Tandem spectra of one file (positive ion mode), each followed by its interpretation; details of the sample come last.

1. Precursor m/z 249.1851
* 81.0702[5] C6H9+
* 83.0859[4] C6H11+
* 95.0856[13] C7H11+
* 107.0857[10] C8H11+
* 109.1012[8] C8H13+
* 111.0442[9] C6H7O2+
* 111.0804[5] C7H11O+
* 115.0754[6] C6H11O2+
* 115.1118[10] C7H15O+
* 117.0912[6] C6H13O2+
* 119.0857[17] C9H11+
* 121.1013[10] C9H13+
* 133.1012[20] C10H13+
* 135.1167[4] C10H15+
* 147.0805[5] C10H11O+
* 147.1169[21] C11H15+
* 149.1325[7] C11H17+
* 155.0703[4]
* 161.1327[13] C12H17+
* 163.1483[16] C12H19+
* 165.1272[5] C11H17O+
* 171.1167[5] C13H15+
* 173.1326[18] C13H17+
* 173.1537[7] C10H21O2+
* 175.1121[6] C12H15O+
* 177.1640[7] C13H21+
* 187.0967[4]
* 189.1275[6] C13H17O+
* 189.1639[32] C14H21+
* 191.1433[10] C13H19O+
* 203.1796[19] C15H23+
* 207.1745[20] C14H23O+
* 213.1638[16] C16H21+
* 221.1899[10] C15H25O+
* 231.1746[49] C16H23O+
* 249.1851[100] C16H25O2+ (precursor)
Best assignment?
The ion is C16H25O2+. This scan alone may not settle the call. Observed at 8.3 min.

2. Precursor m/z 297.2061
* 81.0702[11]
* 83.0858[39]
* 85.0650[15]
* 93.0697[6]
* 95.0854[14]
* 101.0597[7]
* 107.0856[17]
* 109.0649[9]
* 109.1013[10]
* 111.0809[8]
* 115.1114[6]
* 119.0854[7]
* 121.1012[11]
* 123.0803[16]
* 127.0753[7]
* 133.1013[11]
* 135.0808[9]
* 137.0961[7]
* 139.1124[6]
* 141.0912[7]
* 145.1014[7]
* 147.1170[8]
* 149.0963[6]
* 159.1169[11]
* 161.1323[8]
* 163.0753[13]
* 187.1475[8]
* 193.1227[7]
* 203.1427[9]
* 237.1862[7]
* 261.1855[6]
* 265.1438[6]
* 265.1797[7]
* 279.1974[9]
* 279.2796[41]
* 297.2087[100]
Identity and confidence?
Losses from the precursor: CH4O to 265.1797, 2 H2O to 261.1855. Low-mass fragments fit 161.1323 C12H17+, 149.0963 C10H13O+, 147.1170 C11H15+, 141.0912 C8H13O2+, 139.1124 C9H15O+, 137.0961 C9H13O+, 135.0808 C9H11O+, 133.1013 C10H13+, 127.0753 C7H11O2+, 123.0803 C8H11O+, 121.1012 C9H13+, 119.0854 C9H11+, 111.0809 C7H11O+, 109.1013 C8H13+, 109.0649 C7H9O+, 107.0856 C8H11+, 101.0597 C5H9O2+, 95.0854 C7H11+, 93.0697 C7H9+, 85.0650 C5H9O+, 83.0858 C6H11+, 81.0702 C6H9+. Observed at 8.3 min.

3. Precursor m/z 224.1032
* 79.0545[37] C6H7+
* 81.0702[63] C6H9+
* 82.0292[9] C4H4NO+
* 84.0447[5] C4H6NO+
* 87.0189[4] C2H3N2O2+
* 91.0546[7] C7H7+
* 93.0700[33] C7H9+
* 96.0810[4] C6H10N+
* 98.0602[9] C5H8NO+
* 101.0347[39] C3H5N2O2+
* 113.9637[17]
* 121.0646[17] C8H9O+
* 123.0798[4]
* 131.9747[7]
* 137.9641[6]
* 141.0659[68] C6H9N2O2+
* 141.9587[15]
* 143.9022[4]
* 144.0405[100] C4H6N3O3+
* 155.9753[23]
* 156.9827[9]
* 159.9464[4]
* 159.9695[16]
* 165.0550[41] C9H9O3+
* 174.9939[5]
* 177.9572[13]
* 184.0722[13] C7H10N3O3+
* 196.0758[5]
* 200.9730[18]
* 224.1035[33] C10H14N3O3+ (precursor)
Identity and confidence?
C10H14N3O3+; most likely C10H13N3O3 as [M+H]+. No structure assigned. Observed at 8.5 min.

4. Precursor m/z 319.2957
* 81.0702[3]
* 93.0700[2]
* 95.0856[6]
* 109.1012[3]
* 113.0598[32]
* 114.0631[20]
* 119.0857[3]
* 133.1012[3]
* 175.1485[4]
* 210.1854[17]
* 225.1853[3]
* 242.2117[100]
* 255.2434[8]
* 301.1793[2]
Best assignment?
Low-mass fragments fit 113.0598 C6H9O2+, 95.0856 C7H11+. Observed at 9.4 min.

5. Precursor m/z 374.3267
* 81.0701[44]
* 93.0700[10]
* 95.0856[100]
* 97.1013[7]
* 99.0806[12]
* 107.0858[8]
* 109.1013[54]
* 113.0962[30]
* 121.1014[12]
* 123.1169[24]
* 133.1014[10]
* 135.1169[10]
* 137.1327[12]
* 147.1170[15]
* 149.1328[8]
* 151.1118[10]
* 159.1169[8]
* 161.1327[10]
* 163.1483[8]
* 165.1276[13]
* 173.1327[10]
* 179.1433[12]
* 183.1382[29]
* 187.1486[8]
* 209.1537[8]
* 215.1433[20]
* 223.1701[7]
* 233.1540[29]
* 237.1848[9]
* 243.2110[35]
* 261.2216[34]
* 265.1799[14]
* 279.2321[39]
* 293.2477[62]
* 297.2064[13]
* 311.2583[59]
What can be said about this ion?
Formula candidates: C21H44NO4+ 0.67. Top candidate: [M+NH4]+ of C21H40O4. Under C21H44NO4+: assigned ions: 311.2583 C19H35O3+, 293.2477 C19H33O2+, 279.2321 C18H31O2+, 261.2216 C18H29O+, 243.2110 C18H27+, 187.1486 C14H19+, 183.1382 C11H19O2+, 179.1433 C12H19O+, 173.1327 C13H17+, 165.1276 C11H17O+, 163.1483 C12H19+, 161.1327 C12H17+, 159.1169 C12H15+, 151.1118 C10H15O+, 149.1328 C11H17+, 147.1170 C11H15+, 137.1327 C10H17+, 135.1169 C10H15+, 133.1014 C10H13+, 123.1169 C9H15+, 121.1014 C9H13+, 113.0962 C7H13O+, 109.1013 C8H13+, 107.0858 C8H11+, 99.0806 C6H11O+, 97.1013 C7H13+, 95.0856 C7H11+, 93.0700 C7H9+, 81.0701 C6H9+. Observed at 10.0 min.

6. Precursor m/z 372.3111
* 81.0701[24] C6H9+
* 83.0858[15] C6H11+
* 91.0542[13] C7H7+
* 93.0701[36] C7H9+
* 95.0492[10] C6H7O+
* 95.0855[29] C7H11+
* 105.0696[9] C8H9+
* 107.0857[22] C8H11+
* 109.1011[19] C8H13+
* 111.0805[9] C7H11O+
* 119.0855[15] C9H11+
* 121.1012[22] C9H13+
* 123.1169[13] C9H15+
* 131.0853[11] C10H11+
* 133.1012[20] C10H13+
* 135.1169[37] C10H15+
* 137.0963[12] C9H13O+
* 145.1010[8] C11H13+
* 147.1170[16] C11H15+
* 149.1325[20] C11H17+
* 151.1121[9] C10H15O+
* 157.1012[9] C12H13+
* 159.1168[19] C12H15+
* 165.1272[10] C11H17O+
* 219.0398[12]
* 241.1960[9] C18H25+
* 259.2053[13] C18H27O+
* 269.2675[25]
* 277.2168[78] C18H29O2+
* 291.2316[28] C19H31O2+
* 309.1857[9]
* 309.2425[100] C19H33O3+
* 327.2356[15]
* 331.1648[12]
* 337.1802[11]
* 354.3161[14]
Annotation?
Best ion formula, uncertain: C21H42NO4+. Observed at 10.1 min.

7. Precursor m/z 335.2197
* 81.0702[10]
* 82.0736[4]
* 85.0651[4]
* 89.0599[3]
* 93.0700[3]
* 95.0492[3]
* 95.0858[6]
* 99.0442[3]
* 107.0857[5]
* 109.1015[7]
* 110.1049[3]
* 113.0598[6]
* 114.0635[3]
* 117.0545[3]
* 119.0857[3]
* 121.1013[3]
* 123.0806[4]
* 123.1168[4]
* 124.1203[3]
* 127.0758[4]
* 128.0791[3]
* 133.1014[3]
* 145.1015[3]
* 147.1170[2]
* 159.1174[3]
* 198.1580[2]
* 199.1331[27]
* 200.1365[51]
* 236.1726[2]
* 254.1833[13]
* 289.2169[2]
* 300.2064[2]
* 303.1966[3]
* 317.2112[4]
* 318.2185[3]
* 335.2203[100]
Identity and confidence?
Best ion formula, uncertain: C20H31O4+. Observed at 10.1 min.

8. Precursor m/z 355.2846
* 79.0544[15] C6H7+
* 81.0701[93] C6H9+
* 83.0857[26] C6H11+
* 85.0649[6] C5H9O+
* 85.1014[5] C6H13+
* 91.0543[14] C7H7+
* 93.0700[25] C7H9+
* 95.0856[100] C7H11+
* 97.0650[13] C6H9O+
* 97.1013[27] C7H13+
* 99.0804[6] C6H11O+
* 105.0700[15] C8H9+
* 107.0856[27] C8H11+
* 109.1013[66] C8H13+
* 111.0804[8] C7H11O+
* 111.1167[9] C8H15+
* 119.0858[22] C9H11+
* 121.1013[42] C9H13+
* 123.0806[6] C8H11O+
* 123.1169[38] C9H15+
* 133.1012[32] C10H13+
* 135.1169[26] C10H15+
* 137.1325[15] C10H17+
* 147.1169[24] C11H15+
* 149.1327[26] C11H17+
* 151.1481[13] C11H19+
* 161.1327[31] C12H17+
* 163.1482[28] C12H19+
* 165.1642[12] C12H21+
* 175.1482[25] C13H19+
* 177.1640[6] C13H21+
* 179.1798[14] C13H23+
* 189.1645[11] C14H21+
* 245.2266[88] C18H29+
* 263.2372[82] C18H31O+
* 337.2733[47] C21H37O3+
What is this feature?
C21H39O4+; most likely C21H38O4 as [M+H]+. No structure assigned. Observed at 10.2 min.

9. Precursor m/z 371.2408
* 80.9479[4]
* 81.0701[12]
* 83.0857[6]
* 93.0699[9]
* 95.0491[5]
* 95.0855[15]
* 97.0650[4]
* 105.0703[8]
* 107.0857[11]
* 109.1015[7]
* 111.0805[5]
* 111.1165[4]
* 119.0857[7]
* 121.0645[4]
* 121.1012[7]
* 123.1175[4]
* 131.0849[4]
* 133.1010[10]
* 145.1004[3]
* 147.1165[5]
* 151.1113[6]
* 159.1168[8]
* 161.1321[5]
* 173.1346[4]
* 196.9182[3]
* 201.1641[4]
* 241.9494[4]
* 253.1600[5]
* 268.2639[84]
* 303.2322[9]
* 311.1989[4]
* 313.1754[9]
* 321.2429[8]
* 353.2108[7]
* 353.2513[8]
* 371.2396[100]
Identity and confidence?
Low-mass fragments fit 159.1168 C12H15+, 147.1165 C11H15+, 133.1010 C10H13+, 123.1175 C9H15+, 121.1012 C9H13+, 119.0857 C9H11+, 111.0805 C7H11O+, 109.1015 C8H13+, 107.0857 C8H11+, 105.0703 C8H9+, 95.0855 C7H11+, 95.0491 C6H7O+, 93.0699 C7H9+, 83.0857 C6H11+, 81.0701 C6H9+. Observed at 10.3 min.

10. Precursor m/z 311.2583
* 79.0546[15] C6H7+
* 81.0701[54] C6H9+
* 83.0858[21] C6H11+
* 85.0650[12] C5H9O+
* 85.1014[52] C6H13+
* 91.0544[14] C7H7+
* 93.0701[27] C7H9+
* 95.0857[87] C7H11+
* 97.1014[20] C7H13+
* 107.0857[30] C8H11+
* 109.1013[41] C8H13+
* 113.0962[60] C7H13O+
* 119.0855[14] C9H11+
* 121.1015[23] C9H13+
* 123.1168[22] C9H15+
* 125.0961[16] C8H13O+
* 131.0859[16] C10H11+
* 133.1013[42] C10H13+
* 135.1171[29] C10H15+
* 137.1325[11] C10H17+
* 147.1167[16] C11H15+
* 149.0964[11] C10H13O+
* 149.1326[39] C11H17+
* 151.1122[14] C10H15O+
* 159.1168[22] C12H15+
* 161.1327[13] C12H17+
* 213.1273[30]
* 235.1487[12]
* 243.2109[27] C18H27+
* 253.1588[17]
* 261.2221[33] C18H29O+
* 269.1905[37]
* 279.2323[100] C18H31O2+
* 293.1903[29]
* 293.2481[18] C19H33O2+
* 311.2568[24] C19H35O3+ (precursor)
What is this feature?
Tentatively the lipid FA 18:2;O methyl ester (C19H34O3, [M+H]+). Observed at 10.6 min.

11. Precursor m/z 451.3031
* 85.9825[4]
* 93.0698[13] C7H9+
* 95.0854[5] C7H11+
* 107.0856[16] C8H11+
* 109.0649[7] C7H9O+
* 135.0807[5] C9H11O+
* 153.0911[100] C9H13O2+
* 242.1749[4]
* 289.1841[4]
* 451.3039[88] C24H44NaO6+ (precursor)
Identity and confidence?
Best ion formula, uncertain: C24H44NaO6+. Another ion of the same compound would help confirm this. Observed at 11.2 min.

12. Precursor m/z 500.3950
* 81.0701[81] C6H9+
* 83.0858[10] C6H11+
* 93.0698[16] C7H9+
* 95.0857[100] C7H11+
* 107.0857[11] C8H11+
* 109.1013[55] C8H13+
* 119.0858[12] C9H11+
* 121.1012[27] C9H13+
* 123.1169[32] C9H15+
* 133.1015[10] C10H13+
* 135.1172[15] C10H15+
* 137.0967[10] C9H13O+
* 137.1327[21] C10H17+
* 139.1118[51] C9H15O+
* 147.1174[15] C11H15+
* 149.1326[17] C11H17+
* 151.1486[11] C11H19+
* 155.1067[12] C9H15O2+
* 157.1220[16] C9H17O2+
* 159.1175[16] C12H15+
* 161.1330[11] C12H17+
* 171.1381[23] C10H19O2+
* 173.1173[12] C9H17O3+
* 173.1328[14] C13H17+
* 175.1481[29] C13H19+
* 177.1276[13] C12H17O+
* 193.1584[21] C13H21O+
* 195.1379[22] C12H19O2+
* 209.1544[11] C13H21O2+
* 243.2115[19] C18H27+
* 261.2220[14] C18H29O+
* 277.2161[25]
* 279.2321[87] C18H31O2+
* 293.2476[36] C19H33O2+
* 295.2276[11] C18H31O3+
* 309.2430[11] C19H33O3+
Identity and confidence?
Best ion formula, uncertain: C28H54NO6+. Observed at 11.4 min.

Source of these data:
Source given for the study: environmental samples
Mass spectrometer: Q Exactive
Study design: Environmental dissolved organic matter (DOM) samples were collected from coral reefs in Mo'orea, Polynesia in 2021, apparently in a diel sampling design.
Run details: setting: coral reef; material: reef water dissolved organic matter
Dataset: Moorea2021 Diel PearlJam Recharge
Accession: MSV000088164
